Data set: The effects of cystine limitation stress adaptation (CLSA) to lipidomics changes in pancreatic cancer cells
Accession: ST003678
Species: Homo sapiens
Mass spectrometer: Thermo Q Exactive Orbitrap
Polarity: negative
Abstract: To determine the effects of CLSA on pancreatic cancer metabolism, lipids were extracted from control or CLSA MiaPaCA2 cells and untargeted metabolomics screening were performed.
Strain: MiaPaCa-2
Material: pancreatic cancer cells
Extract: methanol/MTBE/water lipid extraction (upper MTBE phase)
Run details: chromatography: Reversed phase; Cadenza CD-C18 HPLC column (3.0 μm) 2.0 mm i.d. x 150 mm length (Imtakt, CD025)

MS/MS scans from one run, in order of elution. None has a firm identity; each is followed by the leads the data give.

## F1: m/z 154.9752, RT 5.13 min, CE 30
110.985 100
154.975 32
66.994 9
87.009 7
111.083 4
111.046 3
Ion formula probably C2H4O6P-.
Fragment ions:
- 154.975 C2H4O6P- precursor
- 110.985 CH4O4P- loss of CO2
Possible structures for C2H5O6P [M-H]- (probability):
- 2-Phosphoglycolic Acid, O=C(O)COP(=O)(O)O: 0.13
- none of these: 0.87

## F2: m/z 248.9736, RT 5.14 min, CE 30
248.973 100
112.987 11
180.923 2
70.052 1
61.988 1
Likely inorganic or metal-containing ion.

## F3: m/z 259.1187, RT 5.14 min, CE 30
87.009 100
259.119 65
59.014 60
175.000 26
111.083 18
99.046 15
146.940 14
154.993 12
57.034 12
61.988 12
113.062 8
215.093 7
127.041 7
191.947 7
Ion formula probably C12H19O6-.
Fragment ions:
- 259.119 C12H19O6- precursor
- 215.093 C10H15O5- loss of C2H4O
- 127.041 C6H7O3-
- 113.062 C6H9O2-
- 111.083 C7H11O-
- 99.046 C5H7O2-
- 87.009 C3H3O3-
- 59.014 C2H3O2-
- 57.034 C3H5O-
